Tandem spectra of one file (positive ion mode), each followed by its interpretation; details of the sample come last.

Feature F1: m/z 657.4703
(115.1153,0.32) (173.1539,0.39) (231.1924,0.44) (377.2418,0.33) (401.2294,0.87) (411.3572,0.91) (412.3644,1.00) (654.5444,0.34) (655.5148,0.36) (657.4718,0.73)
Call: Formula: undetermined. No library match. Observed at 9.2 min.

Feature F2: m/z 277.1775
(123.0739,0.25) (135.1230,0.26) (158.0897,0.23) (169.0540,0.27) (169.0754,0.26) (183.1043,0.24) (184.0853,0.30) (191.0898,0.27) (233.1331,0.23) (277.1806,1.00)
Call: Formula: undetermined. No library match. Observed at 9.3 min.

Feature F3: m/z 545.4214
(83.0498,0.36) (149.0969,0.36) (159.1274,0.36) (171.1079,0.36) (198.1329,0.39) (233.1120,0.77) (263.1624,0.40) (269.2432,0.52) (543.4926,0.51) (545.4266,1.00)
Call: By mass alone: 149.0969 C10H13O+, 83.0498 C5H7O+. Formula: undetermined. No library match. Observed at 9.3 min.

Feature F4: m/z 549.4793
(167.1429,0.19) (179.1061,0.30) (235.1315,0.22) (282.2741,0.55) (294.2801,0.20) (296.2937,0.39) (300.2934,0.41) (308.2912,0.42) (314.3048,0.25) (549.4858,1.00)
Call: Formula: undetermined. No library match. Observed at 9.4 min.

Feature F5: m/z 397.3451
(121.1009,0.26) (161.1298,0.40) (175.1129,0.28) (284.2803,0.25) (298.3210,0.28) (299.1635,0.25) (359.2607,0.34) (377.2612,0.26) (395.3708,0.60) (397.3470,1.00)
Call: Tentative composition C28H45O+. Observed at 9.4 min.

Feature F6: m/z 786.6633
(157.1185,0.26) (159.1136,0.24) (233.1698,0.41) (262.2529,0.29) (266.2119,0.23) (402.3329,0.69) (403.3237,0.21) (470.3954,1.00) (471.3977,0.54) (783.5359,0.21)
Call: Formula: undetermined. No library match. Observed at 9.5 min.

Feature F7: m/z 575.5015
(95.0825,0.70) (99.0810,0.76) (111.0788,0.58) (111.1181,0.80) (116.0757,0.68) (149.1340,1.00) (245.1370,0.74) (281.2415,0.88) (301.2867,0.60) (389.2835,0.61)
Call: By mass alone: 99.0810 C6H11O+. Formula: undetermined. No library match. Observed at 9.7 min.

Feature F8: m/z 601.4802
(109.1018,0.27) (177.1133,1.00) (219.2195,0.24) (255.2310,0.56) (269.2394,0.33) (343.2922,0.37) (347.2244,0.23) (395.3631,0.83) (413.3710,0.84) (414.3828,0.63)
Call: Tentative composition C38H65O5+. This scan alone may not settle the call. Some main peaks are unassigned, so the spectrum may be mixed. Observed at 9.7 min.

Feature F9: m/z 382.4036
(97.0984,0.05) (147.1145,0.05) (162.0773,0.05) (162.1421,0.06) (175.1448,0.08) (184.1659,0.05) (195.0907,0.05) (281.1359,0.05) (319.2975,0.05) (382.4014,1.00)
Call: Formula: undetermined. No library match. Observed at 9.9 min.

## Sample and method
Mass spectrometer: maXis
Sample metadata: run type: blank
Title: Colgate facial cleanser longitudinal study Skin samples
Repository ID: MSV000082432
